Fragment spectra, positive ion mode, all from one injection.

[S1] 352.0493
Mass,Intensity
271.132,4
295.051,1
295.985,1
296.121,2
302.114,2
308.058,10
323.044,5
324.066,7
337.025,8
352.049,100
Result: Precursor loses CO2 to 308.058, C4H8 to 295.985. Retention time: 10.4 min.

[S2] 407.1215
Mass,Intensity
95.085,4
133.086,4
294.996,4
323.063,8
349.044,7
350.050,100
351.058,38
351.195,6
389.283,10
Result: Ranked ion formulas (unconfirmed): C22H22ClF2O3+ (score 0.16, explains 67%). Precursor loses C4H8 to 351.058. Retention time: 10.5 min.

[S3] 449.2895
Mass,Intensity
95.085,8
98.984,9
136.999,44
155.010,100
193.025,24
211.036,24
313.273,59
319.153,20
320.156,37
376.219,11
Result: Ion formula probably C26H41O6+. This scan alone may not settle the call. Some main peaks are unassigned, so the spectrum may be mixed. Retention time: 10.5 min.

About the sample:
Source given for the study: environmental samples
Instrument: LTQ Orbitrap Elite
Study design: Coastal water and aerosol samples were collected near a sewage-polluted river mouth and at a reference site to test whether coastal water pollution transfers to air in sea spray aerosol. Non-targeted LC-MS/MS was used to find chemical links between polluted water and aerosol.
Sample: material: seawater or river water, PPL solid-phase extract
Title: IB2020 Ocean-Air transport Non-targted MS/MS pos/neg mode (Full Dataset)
